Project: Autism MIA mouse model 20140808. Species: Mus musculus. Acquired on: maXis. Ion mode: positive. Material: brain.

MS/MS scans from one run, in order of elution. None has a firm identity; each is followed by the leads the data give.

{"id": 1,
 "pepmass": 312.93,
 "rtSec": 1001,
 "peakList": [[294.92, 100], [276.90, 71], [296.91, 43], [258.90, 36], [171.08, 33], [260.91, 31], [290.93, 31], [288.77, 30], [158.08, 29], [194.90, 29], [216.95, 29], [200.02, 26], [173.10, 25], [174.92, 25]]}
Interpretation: Reads as inorganic or metal-containing ion.

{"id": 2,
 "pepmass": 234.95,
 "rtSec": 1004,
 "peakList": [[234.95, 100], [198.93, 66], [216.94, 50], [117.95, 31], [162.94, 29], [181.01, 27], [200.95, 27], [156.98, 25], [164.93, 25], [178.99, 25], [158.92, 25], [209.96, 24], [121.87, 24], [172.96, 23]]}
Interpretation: Reads as inorganic or metal-containing ion.

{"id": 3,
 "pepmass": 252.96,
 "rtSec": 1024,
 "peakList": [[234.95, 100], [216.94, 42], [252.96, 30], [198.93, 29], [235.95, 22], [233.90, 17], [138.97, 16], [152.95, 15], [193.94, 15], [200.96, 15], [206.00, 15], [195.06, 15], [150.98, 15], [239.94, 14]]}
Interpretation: Reads as inorganic or metal-containing ion.

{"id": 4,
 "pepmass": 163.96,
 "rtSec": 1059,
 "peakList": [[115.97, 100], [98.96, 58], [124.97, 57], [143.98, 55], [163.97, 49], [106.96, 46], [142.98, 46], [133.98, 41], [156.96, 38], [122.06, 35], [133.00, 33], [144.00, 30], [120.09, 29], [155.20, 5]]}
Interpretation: Reads as inorganic or metal-containing ion.

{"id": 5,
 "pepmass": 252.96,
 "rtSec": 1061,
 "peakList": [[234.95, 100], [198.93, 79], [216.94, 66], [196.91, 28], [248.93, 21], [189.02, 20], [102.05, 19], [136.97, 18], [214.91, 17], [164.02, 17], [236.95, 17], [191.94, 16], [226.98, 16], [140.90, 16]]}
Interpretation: Reads as inorganic or metal-containing ion.

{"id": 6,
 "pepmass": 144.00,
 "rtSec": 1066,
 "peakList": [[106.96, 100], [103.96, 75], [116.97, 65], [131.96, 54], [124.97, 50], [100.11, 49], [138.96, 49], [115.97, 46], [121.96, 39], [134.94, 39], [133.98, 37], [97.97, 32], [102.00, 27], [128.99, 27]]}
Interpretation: Reads as inorganic or metal-containing ion.

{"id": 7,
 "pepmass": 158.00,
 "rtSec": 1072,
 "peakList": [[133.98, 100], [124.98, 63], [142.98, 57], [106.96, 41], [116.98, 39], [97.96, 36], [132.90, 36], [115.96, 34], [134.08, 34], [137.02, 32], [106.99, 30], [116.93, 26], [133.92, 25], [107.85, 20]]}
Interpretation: Reads as inorganic or metal-containing ion.

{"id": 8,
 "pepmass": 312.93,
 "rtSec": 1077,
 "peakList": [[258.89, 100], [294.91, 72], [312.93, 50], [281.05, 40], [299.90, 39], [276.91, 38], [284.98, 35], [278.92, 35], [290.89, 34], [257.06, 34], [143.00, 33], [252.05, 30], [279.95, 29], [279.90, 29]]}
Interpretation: Reads as inorganic or metal-containing ion.

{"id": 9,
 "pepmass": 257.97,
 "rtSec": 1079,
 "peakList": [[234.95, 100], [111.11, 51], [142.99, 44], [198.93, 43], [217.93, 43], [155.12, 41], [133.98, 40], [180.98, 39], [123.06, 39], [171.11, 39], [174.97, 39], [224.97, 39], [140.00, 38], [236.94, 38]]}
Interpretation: Reads as inorganic or metal-containing ion.

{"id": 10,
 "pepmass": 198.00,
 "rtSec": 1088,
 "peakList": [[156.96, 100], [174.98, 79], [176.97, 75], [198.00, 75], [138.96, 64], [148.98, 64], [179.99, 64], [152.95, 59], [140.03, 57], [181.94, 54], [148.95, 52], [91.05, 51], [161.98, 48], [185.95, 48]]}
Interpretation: Reads as inorganic or metal-containing ion.

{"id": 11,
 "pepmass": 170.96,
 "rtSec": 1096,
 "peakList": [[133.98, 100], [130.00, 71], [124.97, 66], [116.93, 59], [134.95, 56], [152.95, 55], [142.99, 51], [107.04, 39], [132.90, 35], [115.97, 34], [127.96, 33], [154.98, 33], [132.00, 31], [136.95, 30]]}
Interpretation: Reads as inorganic or metal-containing ion.

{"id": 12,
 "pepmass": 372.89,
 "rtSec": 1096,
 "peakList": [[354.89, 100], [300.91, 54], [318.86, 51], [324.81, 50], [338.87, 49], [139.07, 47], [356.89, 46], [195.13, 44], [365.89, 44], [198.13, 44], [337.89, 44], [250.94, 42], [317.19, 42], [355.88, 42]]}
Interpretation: Reads as inorganic or metal-containing ion.

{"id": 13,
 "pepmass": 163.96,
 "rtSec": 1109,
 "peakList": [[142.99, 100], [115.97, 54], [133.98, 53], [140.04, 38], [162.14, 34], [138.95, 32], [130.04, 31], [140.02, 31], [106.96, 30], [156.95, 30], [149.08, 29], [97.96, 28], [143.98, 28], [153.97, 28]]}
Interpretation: Reads as inorganic or metal-containing ion.

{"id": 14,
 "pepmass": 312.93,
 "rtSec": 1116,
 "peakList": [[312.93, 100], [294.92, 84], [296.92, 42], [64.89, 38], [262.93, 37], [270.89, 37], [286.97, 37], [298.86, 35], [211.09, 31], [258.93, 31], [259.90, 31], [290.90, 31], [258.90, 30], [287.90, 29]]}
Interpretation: Reads as inorganic or metal-containing ion.

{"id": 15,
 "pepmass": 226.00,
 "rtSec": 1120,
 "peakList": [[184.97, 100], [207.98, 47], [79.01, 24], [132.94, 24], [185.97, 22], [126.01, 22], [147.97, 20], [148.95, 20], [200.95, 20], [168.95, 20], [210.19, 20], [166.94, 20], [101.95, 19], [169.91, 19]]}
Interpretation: Reads as inorganic or metal-containing ion.

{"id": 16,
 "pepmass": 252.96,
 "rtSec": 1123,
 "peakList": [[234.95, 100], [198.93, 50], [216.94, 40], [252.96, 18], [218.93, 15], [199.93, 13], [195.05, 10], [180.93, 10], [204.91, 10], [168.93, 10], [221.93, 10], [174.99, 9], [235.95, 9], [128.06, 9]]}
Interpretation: Reads as inorganic or metal-containing ion.

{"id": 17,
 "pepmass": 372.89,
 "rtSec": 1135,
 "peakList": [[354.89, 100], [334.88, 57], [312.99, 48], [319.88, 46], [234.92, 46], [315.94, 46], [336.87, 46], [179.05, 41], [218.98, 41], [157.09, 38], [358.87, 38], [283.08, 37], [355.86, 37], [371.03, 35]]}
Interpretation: Reads as inorganic or metal-containing ion.

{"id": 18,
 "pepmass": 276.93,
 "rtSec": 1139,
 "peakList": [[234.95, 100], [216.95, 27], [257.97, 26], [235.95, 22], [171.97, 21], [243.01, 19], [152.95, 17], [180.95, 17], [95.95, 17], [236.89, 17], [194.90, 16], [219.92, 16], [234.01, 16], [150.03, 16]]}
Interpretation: Reads as inorganic or metal-containing ion.

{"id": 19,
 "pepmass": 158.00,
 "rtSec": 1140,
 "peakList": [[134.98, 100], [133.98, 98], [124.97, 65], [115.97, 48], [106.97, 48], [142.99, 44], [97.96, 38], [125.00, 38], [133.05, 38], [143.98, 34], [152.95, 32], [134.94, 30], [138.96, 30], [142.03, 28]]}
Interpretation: Reads as inorganic or metal-containing ion.

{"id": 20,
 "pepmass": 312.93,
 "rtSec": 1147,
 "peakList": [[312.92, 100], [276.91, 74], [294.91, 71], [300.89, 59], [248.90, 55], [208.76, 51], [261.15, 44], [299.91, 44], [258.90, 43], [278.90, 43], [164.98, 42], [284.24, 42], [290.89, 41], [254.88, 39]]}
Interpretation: Reads as inorganic or metal-containing ion.

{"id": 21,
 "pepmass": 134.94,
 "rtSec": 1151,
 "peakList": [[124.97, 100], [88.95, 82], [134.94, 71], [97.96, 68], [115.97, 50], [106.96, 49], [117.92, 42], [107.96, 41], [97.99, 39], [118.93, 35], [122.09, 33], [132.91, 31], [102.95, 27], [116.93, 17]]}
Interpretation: Reads as inorganic or metal-containing ion.

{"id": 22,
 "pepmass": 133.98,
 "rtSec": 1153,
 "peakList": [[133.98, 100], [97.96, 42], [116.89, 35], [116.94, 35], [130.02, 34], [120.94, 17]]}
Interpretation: Reads as inorganic or metal-containing ion.

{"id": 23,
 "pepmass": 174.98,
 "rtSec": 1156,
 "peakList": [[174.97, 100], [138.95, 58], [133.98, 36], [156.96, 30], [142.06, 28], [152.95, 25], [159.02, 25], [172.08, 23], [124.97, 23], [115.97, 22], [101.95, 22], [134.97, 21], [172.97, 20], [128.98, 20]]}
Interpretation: Reads as inorganic or metal-containing ion.

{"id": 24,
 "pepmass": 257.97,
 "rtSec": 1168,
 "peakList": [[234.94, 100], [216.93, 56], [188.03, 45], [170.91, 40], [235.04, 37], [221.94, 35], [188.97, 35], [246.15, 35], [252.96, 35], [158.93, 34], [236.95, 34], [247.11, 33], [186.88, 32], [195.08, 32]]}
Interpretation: Reads as inorganic or metal-containing ion.

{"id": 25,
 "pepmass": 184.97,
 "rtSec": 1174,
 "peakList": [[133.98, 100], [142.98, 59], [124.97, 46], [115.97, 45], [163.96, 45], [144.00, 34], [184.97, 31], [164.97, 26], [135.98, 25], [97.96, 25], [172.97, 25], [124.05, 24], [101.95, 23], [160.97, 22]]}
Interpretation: Reads as inorganic or metal-containing ion.

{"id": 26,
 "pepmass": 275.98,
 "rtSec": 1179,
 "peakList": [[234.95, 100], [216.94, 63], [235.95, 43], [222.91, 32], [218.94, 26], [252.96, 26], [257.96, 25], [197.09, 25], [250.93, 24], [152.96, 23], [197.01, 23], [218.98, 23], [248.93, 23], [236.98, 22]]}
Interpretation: Reads as inorganic or metal-containing ion.

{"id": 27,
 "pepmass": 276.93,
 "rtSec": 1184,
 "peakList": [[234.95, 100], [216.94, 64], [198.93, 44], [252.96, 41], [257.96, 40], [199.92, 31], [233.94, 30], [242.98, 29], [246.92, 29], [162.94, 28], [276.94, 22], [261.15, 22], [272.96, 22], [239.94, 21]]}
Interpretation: Reads as inorganic or metal-containing ion.

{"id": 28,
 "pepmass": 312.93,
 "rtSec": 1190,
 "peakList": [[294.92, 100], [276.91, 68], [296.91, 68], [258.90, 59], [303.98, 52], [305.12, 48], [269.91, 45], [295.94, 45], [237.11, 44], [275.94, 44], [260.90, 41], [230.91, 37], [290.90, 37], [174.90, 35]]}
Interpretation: Reads as inorganic or metal-containing ion.

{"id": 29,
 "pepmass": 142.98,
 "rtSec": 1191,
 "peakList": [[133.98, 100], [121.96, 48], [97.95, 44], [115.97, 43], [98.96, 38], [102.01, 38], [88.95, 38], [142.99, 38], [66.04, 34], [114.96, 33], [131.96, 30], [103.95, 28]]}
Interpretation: Reads as inorganic or metal-containing ion.
